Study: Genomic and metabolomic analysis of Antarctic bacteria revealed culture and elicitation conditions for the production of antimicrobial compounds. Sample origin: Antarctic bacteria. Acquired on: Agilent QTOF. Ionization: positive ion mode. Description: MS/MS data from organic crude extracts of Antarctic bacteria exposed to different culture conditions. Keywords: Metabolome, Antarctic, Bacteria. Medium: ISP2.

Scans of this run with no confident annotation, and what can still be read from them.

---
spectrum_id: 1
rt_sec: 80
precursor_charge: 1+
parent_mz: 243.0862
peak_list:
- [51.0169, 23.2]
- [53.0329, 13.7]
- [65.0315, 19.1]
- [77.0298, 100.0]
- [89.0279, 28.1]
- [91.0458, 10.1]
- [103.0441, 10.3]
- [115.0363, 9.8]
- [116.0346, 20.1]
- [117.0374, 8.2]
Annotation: The ion is C12H11N4O2+. A better scan would help confirm this. Much of the strong signal is not assigned to this ion.

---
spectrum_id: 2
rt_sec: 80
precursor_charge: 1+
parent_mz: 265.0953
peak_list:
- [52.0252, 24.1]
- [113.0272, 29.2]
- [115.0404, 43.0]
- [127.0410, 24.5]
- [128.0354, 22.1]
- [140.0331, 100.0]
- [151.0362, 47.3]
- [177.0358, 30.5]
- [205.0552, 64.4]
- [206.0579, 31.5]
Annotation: The ion is C16H13N2O2+. A better scan would help confirm this. Much of the strong signal is not assigned to this ion.

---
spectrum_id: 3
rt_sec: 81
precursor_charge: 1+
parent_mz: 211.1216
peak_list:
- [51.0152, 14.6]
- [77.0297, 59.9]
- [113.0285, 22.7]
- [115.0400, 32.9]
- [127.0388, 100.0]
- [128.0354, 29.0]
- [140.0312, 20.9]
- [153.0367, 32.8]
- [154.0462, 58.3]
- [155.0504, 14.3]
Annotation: Tentative composition C14H15N2+. A better scan would help confirm this. Much of the strong signal is not assigned to this ion.

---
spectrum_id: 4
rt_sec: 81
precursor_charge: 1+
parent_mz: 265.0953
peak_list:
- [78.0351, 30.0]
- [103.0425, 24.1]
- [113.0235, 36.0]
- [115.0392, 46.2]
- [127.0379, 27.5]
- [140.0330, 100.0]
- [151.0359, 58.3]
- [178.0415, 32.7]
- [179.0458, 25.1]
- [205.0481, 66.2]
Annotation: The ion is C16H13N2O2+. A better scan would help confirm this. Much of the strong signal is not assigned to this ion.

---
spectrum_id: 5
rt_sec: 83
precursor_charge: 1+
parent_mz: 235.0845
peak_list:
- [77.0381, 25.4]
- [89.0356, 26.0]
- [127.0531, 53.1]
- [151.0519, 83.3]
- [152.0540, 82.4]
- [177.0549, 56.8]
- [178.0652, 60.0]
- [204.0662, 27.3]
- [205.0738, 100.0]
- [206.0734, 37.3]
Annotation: Precursor loses CH2O to 205.0738. C15H11N2O+; most likely C15H10N2O as [M+H]+. No structure assigned. Estimated probability 0.78.

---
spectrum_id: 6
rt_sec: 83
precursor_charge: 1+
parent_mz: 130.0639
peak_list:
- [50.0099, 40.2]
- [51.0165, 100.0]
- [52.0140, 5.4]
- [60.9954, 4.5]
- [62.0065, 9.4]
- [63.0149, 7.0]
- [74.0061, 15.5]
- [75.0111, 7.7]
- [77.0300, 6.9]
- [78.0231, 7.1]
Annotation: Tentative composition C9H8N+. Much of the strong signal is not assigned to this ion.

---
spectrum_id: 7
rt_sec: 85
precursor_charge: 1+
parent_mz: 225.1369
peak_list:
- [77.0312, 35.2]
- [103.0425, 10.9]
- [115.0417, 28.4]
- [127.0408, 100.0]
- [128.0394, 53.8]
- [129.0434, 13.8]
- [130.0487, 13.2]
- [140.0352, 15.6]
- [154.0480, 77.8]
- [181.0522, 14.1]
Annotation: The ion is C15H17N2+. A better scan would help confirm this. Much of the strong signal is not assigned to this ion.

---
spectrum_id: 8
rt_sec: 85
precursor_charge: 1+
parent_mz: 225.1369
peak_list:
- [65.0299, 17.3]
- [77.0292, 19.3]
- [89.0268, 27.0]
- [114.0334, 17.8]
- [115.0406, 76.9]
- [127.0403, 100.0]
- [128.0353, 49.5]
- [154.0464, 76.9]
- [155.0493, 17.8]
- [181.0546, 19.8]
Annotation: C15H17N2+; most likely C15H16N2 as [M+H]+. No structure assigned. A better scan would help confirm this. Estimated probability 0.79.
Candidates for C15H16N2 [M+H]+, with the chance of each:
  1-butyl-9H-pyrido[3,4-b]indole, CCCCc1nccc2c1[nH]c1ccccc12 (21%)
  1-(2-methylpropyl)-9H-pyrido[3,4-b]indole, CC(C)Cc1nccc2c1[nH]c1ccccc12 (15%)
  something else (64%)

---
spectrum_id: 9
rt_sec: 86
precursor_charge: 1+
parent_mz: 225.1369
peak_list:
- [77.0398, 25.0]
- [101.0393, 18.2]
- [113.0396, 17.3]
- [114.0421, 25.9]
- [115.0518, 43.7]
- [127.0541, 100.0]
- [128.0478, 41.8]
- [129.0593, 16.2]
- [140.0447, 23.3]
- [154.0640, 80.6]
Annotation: C15H17N2+; most likely C15H16N2 as [M+H]+. No structure assigned. Estimated probability 0.82.
Candidates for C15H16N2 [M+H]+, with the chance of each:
  1-butyl-9H-pyrido[3,4-b]indole, CCCCc1nccc2c1[nH]c1ccccc12 (23%)
  1-(2-methylpropyl)-9H-pyrido[3,4-b]indole, CC(C)Cc1nccc2c1[nH]c1ccccc12 (17%)
  something else (60%)

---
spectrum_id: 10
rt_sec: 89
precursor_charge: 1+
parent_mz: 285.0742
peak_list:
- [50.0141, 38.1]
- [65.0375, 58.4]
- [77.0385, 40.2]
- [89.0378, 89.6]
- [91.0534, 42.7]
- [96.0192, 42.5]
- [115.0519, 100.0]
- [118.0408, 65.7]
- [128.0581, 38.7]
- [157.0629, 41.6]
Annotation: Peaks explained: 157.0629 C11H9O+, 91.0534 C7H7+, 89.0378 C7H5+, 77.0385 C6H5+, 65.0375 C5H5+. C16H13O5+; most likely C16H12O5 as [M+H]+. No structure assigned. Estimated probability 0.98.
Candidates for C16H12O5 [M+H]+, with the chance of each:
  Glycitein, COc1cc2c(=O)c(-c3ccc(O)cc3)coc2cc1O (27%)
  something else (73%)

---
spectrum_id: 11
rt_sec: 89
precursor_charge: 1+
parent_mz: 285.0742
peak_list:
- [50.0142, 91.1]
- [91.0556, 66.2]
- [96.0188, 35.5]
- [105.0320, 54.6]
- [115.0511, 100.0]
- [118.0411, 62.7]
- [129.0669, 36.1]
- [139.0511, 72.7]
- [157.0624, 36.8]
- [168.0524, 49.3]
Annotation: The ion is C16H13O5+. A better scan would help confirm this. Much of the strong signal is not assigned to this ion.

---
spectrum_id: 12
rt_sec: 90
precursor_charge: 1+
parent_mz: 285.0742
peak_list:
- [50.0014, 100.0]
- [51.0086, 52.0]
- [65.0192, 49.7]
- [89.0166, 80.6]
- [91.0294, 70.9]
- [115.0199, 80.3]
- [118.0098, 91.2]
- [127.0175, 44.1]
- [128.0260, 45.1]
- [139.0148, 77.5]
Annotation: The ion is C16H13O5+. A better scan would help confirm this. Much of the strong signal is not assigned to this ion.

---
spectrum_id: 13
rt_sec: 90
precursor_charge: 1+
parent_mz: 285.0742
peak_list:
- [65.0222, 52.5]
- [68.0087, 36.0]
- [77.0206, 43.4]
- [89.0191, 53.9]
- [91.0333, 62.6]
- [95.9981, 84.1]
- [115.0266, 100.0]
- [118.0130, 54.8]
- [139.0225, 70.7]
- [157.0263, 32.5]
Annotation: The ion is C16H13O5+. A better scan would help confirm this. Much of the strong signal is not assigned to this ion.

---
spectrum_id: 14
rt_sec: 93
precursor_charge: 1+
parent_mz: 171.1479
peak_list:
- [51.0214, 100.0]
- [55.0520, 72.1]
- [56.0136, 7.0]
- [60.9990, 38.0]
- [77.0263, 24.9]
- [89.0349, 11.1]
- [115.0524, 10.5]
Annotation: The ion is C9H19N2O+. A better scan would help confirm this. Much of the strong signal is not assigned to this ion.

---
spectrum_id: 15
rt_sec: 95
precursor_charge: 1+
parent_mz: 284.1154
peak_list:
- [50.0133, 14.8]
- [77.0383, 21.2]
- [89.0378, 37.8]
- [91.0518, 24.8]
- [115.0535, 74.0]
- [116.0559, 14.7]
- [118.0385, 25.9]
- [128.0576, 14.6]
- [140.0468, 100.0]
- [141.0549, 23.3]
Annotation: Tentative composition C17H15N3Na+. Estimated probability 0.56.
Candidates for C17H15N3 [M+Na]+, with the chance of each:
  Yellow OB, Cc1ccccc1N=Nc1c(N)ccc2ccccc12 (46%)
  something else (54%)

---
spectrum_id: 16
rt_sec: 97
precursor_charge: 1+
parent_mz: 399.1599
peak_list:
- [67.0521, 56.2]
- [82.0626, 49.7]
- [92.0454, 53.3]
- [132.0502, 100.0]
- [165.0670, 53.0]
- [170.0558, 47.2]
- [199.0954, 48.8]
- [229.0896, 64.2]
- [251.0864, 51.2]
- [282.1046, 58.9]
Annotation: Not annotated.

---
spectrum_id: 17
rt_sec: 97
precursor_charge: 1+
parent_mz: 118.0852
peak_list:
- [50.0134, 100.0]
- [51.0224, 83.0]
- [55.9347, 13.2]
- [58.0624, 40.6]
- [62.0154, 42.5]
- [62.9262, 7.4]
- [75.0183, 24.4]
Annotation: Tentative composition C5H12NO2+. Estimated probability 0.67.

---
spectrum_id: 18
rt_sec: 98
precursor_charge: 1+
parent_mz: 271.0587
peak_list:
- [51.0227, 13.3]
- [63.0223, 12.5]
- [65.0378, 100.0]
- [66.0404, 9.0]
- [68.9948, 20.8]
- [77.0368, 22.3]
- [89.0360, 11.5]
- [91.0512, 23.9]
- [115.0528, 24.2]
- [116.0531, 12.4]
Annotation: The ion is C15H11O5+. A better scan would help confirm this. Estimated probability 0.97.

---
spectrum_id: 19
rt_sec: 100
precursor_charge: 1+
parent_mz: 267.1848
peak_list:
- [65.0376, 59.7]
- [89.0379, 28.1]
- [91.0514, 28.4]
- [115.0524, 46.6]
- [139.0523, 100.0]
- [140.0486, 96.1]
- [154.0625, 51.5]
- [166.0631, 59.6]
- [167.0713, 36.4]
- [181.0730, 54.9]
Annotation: Probably not a sample metabolite as such: calcium adduct ion, CaC14H29NO+. Estimated probability 0.55.

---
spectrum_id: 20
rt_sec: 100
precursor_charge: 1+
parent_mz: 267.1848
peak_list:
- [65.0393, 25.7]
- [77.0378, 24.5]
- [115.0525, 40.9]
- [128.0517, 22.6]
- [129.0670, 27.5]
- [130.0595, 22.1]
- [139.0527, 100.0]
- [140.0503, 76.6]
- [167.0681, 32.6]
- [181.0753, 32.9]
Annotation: Probably not a sample metabolite as such: calcium adduct ion, CaC14H29NO+. Estimated probability 0.55.

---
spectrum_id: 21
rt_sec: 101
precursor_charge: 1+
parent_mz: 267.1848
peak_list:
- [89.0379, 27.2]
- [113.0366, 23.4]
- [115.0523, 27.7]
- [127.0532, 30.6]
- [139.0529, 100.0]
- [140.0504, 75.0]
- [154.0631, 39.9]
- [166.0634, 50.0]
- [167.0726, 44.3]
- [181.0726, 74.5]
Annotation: Probably not a sample metabolite as such: calcium adduct ion, CaC14H29NO+. Estimated probability 0.55.

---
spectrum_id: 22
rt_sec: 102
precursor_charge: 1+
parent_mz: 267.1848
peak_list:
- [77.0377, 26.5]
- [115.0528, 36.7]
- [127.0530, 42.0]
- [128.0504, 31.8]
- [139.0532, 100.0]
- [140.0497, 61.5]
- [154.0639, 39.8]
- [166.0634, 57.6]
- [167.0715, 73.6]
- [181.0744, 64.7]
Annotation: Probably not a sample metabolite as such: calcium adduct ion, CaC14H29NO+. Estimated probability 0.55.

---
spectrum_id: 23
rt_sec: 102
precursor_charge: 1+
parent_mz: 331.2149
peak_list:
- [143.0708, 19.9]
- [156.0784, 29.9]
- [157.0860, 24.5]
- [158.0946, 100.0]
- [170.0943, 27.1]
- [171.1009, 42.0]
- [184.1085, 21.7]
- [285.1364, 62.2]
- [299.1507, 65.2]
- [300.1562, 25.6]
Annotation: Tentative composition C23H27N2+. A better scan would help confirm this. Much of the strong signal is not assigned to this ion.

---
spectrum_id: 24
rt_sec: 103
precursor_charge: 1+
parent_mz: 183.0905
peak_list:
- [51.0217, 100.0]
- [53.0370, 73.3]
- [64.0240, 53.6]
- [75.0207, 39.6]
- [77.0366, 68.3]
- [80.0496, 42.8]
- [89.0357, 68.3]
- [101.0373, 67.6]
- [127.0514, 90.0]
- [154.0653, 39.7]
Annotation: The ion is C12H11N2+. A better scan would help confirm this. Much of the strong signal is not assigned to this ion.

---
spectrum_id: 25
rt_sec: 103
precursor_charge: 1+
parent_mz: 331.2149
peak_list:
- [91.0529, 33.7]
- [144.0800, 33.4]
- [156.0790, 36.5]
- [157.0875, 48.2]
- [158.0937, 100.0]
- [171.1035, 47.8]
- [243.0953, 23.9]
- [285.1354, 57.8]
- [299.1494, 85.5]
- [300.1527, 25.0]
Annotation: Tentative composition C23H27N2+. Much of the strong signal is not assigned to this ion.

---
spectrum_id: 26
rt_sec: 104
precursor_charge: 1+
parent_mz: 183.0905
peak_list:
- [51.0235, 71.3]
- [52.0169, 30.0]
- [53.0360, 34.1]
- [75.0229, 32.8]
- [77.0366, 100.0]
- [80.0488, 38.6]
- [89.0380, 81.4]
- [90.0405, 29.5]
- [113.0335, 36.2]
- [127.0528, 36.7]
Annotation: C12H11N2+; most likely C12H10N2 as [M+H]+. No structure assigned. A better scan would help confirm this. Estimated probability 0.92.
Candidates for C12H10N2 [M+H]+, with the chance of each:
  5,10-dihydrophenazine, c1ccc2c(c1)Nc1ccccc1N2 (7%)
  9H-carbazol-3-amine, Nc1ccc2[nH]c3ccccc3c2c1 (5%)
  something else (88%)

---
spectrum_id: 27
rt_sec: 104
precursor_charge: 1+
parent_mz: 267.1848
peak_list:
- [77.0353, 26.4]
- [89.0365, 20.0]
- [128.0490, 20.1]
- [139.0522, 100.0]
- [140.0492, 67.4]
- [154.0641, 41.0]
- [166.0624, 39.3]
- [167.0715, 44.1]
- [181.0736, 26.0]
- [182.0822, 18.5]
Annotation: Probably not a sample metabolite as such: calcium adduct ion, CaC14H29NO+. Estimated probability 0.55.

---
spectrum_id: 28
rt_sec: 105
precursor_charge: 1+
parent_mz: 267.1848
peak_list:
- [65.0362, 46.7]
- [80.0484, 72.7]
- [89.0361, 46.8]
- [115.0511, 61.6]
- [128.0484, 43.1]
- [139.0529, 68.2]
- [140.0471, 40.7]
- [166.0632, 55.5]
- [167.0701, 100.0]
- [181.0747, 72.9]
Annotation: Probably not a sample metabolite as such: calcium adduct ion, CaC14H29NO+. Estimated probability 0.55.

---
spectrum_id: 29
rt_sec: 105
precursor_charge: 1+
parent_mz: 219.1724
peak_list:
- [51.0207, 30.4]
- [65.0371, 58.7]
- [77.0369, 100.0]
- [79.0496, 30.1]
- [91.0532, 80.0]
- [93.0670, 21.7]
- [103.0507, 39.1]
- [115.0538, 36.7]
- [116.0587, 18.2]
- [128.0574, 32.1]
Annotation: The ion is C15H23O+. A better scan would help confirm this. Estimated probability 0.96.

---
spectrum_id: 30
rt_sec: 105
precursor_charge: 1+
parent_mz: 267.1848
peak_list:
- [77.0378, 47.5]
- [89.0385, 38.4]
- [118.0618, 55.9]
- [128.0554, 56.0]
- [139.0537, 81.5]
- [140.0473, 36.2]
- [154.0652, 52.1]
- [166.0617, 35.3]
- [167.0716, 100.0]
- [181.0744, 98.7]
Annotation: Probably not a sample metabolite as such: calcium adduct ion, CaC14H29NO+. Estimated probability 0.55.

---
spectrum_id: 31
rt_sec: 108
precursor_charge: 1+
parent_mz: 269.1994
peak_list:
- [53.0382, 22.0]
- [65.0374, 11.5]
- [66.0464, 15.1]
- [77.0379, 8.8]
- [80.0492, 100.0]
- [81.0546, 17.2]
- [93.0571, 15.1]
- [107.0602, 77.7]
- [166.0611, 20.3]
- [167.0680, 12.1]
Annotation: Assigned ions: 107.0602 C6H7N2+, 80.0492 C5H6N+. Likely 6PPD, CC(C)CC(C)Nc1ccc(Nc2ccccc2)cc1 (C18H24N2, [M+H]+). Likely class: Organonitrogen compounds. Estimated probability 0.89.
Candidates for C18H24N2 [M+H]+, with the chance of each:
  6PPD, CC(C)CC(C)Nc1ccc(Nc2ccccc2)cc1 (89%)
  4-N-hexan-2-yl-1-N-phenylbenzene-1,4-diamine, CCCCC(C)Nc1ccc(Nc2ccccc2)cc1 (4%)
  something else (7%)

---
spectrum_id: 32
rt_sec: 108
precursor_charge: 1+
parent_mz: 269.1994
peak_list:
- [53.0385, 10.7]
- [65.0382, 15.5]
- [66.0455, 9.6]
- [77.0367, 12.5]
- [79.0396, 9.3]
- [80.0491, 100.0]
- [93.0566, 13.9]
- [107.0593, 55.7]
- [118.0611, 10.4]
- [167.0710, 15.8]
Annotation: Likely 6PPD, CC(C)CC(C)Nc1ccc(Nc2ccccc2)cc1 (C18H24N2, [M+H]+). Likely class: Organonitrogen compounds. Estimated probability 0.87.
Candidates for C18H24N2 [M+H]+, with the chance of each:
  6PPD, CC(C)CC(C)Nc1ccc(Nc2ccccc2)cc1 (87%)
  4-N-hexan-2-yl-1-N-phenylbenzene-1,4-diamine, CCCCC(C)Nc1ccc(Nc2ccccc2)cc1 (4%)
  something else (9%)

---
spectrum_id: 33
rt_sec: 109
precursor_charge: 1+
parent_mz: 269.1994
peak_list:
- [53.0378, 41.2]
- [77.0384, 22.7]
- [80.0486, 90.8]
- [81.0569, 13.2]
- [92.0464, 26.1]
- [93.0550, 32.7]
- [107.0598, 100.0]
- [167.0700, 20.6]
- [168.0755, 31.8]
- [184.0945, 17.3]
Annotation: C18H25N2+; most likely C18H24N2 as [M+H]+. No structure assigned. A better scan would help confirm this. Estimated probability 0.93.
Candidates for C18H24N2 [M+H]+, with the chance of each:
  6PPD, CC(C)CC(C)Nc1ccc(Nc2ccccc2)cc1 (22%)
  4-N-hexan-2-yl-1-N-phenylbenzene-1,4-diamine, CCCCC(C)Nc1ccc(Nc2ccccc2)cc1 (11%)
  something else (67%)

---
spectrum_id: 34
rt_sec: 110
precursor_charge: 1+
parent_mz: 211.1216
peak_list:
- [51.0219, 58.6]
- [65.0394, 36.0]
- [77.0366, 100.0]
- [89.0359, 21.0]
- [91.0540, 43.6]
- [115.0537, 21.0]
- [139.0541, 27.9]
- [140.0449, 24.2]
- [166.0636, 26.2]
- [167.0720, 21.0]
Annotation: Precursor loses C2H7N to 166.0636. C14H15N2+; most likely C14H14N2 as [M+H]+. No structure assigned. Estimated probability 0.88.
Candidates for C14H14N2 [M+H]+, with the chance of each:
  N,N-diphenylaziridin-1-amine, c1ccc(N(c2ccccc2)N2CC2)cc1 (7%)
  2-ethenyl-1,1-diphenylhydrazine, C=CNN(c1ccccc1)c1ccccc1 (5%)
  something else (88%)
